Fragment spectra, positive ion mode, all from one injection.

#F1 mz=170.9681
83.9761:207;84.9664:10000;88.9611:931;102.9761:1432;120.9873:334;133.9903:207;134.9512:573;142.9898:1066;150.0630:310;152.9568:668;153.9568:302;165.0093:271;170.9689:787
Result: Reads as inorganic or metal-containing ion. Confidence 0.80. Retention time: 112 s.

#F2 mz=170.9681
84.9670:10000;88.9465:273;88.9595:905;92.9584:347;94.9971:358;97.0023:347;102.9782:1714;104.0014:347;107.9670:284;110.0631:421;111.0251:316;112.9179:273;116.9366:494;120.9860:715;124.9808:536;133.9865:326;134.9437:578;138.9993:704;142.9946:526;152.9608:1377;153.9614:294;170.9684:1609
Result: Reads as inorganic or metal-containing ion. Confidence 0.80. Retention time: 113 s.

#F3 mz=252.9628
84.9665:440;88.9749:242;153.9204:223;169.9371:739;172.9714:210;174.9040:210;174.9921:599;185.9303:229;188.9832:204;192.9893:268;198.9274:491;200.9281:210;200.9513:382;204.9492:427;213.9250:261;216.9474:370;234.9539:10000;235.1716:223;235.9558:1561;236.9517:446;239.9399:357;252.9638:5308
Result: Reads as inorganic or metal-containing ion. Confidence 0.80. Retention time: 113 s.

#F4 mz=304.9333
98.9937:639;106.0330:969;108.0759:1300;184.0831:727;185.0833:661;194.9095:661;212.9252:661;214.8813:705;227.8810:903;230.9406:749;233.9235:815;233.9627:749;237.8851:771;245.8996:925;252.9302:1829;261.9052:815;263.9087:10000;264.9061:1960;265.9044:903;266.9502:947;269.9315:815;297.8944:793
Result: Reads as inorganic or metal-containing ion. This scan alone may not settle the call. Confidence 0.74. Retention time: 113 s.

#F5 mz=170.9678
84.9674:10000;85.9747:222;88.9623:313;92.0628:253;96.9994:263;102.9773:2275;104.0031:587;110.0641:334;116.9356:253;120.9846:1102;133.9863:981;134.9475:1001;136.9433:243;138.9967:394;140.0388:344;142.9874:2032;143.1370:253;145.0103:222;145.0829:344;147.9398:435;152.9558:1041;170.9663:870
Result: Reads as inorganic or metal-containing ion. Confidence 0.80. Retention time: 114 s.

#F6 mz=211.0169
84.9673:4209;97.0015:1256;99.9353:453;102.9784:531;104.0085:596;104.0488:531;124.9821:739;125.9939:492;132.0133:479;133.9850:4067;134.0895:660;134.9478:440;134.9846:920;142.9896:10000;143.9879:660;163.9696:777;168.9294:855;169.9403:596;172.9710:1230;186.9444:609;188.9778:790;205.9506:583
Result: Reads as inorganic or metal-containing ion. Confidence 0.80. Retention time: 114 s.

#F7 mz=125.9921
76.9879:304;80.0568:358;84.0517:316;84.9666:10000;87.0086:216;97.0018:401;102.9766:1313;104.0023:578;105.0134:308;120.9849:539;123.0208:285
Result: Reads as inorganic or metal-containing ion. Confidence 0.80. Retention time: 115 s.

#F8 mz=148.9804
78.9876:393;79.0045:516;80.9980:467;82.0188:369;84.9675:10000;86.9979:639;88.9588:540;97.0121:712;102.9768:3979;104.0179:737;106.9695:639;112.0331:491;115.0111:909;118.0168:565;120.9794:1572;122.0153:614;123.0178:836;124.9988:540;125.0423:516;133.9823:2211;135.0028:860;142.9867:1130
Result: Reads as inorganic or metal-containing ion. This scan alone may not settle the call. Confidence 0.72. Retention time: 115 s.

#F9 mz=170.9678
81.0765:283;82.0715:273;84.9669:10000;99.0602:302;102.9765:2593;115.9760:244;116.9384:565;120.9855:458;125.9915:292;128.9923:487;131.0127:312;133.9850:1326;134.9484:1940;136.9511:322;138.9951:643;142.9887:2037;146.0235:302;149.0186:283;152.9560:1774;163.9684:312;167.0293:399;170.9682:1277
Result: Reads as inorganic or metal-containing ion. Confidence 0.80. Retention time: 115 s.

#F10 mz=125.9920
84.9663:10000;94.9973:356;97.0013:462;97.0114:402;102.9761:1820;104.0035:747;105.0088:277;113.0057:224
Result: Reads as inorganic or metal-containing ion. Confidence 0.80. Retention time: 116 s.

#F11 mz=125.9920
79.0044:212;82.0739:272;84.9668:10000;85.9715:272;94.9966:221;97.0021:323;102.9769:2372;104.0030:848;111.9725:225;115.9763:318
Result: Reads as inorganic or metal-containing ion. Confidence 0.80. Retention time: 117 s.

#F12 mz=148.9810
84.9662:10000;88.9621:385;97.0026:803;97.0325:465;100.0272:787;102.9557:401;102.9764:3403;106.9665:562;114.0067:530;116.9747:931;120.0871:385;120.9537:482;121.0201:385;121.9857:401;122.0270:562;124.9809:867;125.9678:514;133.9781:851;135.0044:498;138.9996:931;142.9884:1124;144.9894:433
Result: Reads as inorganic or metal-containing ion. This scan alone may not settle the call. Confidence 0.71. Retention time: 117 s.

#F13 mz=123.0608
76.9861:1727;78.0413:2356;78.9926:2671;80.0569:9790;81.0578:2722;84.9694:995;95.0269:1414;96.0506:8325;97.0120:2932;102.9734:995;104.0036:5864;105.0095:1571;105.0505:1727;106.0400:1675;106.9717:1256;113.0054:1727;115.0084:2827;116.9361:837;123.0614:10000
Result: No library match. No formula scored well. Mass differences fit H2O to 105.0505, HCN to 96.0506. Retention time: 117 s.

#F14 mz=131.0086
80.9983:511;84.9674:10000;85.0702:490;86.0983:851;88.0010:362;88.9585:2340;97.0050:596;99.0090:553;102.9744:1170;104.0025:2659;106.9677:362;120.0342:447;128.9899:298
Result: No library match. No formula scored well. Mass differences fit C2H6O to 84.9674. Retention time: 118 s.

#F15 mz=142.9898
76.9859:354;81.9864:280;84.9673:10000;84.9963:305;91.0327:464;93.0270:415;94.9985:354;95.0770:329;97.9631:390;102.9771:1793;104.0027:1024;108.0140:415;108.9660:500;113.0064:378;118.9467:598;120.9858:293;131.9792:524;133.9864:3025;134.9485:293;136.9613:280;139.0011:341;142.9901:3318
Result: Reads as inorganic or metal-containing ion. Confidence 0.80. Retention time: 118 s.

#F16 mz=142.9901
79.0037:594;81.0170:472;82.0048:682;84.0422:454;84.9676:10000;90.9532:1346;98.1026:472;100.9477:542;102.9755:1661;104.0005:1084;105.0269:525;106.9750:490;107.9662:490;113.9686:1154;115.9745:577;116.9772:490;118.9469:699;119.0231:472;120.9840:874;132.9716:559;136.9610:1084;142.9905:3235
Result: Reads as inorganic or metal-containing ion. Confidence 0.80. Retention time: 121 s.

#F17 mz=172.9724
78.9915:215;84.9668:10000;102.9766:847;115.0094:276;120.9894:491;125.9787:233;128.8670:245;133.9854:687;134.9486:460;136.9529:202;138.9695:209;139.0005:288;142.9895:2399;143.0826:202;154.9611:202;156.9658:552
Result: Reads as inorganic or metal-containing ion. Confidence 0.80. Retention time: 121 s.

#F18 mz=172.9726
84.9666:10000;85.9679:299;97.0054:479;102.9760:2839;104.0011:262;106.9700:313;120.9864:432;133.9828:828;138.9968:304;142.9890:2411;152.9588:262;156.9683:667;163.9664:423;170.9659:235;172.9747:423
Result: Reads as inorganic or metal-containing ion. Confidence 0.80. Retention time: 122 s.

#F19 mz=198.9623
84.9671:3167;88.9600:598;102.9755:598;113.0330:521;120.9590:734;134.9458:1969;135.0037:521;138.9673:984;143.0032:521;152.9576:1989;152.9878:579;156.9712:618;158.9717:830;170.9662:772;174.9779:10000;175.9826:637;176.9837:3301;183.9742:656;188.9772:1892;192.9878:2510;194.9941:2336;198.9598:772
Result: Best ion formula, uncertain: C9H4KOS+. Some main peaks are unassigned, so the spectrum may be mixed. Retention time: 123 s.

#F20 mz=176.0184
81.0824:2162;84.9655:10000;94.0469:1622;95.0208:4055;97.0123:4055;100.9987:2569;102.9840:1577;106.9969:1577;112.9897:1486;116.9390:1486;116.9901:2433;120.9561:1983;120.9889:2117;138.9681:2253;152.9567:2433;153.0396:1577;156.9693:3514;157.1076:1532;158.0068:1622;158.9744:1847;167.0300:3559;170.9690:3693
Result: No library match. No formula scored well. Mass differences fit H2O to 158.0068. Retention time: 123 s.

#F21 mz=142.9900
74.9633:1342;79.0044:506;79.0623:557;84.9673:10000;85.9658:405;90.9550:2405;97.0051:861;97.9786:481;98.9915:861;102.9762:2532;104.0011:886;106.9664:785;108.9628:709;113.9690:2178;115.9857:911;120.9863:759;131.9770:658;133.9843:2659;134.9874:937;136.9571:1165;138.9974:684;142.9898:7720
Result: Reads as inorganic or metal-containing ion. Confidence 0.80. Retention time: 123 s.

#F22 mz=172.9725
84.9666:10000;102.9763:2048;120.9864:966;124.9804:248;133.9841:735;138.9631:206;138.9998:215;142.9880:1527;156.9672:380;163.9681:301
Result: Reads as inorganic or metal-containing ion. Confidence 0.80. Retention time: 123 s.

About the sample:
MS platform: impact
Study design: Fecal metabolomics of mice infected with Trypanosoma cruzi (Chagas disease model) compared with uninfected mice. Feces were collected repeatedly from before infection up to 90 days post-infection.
Run type: blank
Method: LC-MS C18 positive ESI, maXis Impact
Repository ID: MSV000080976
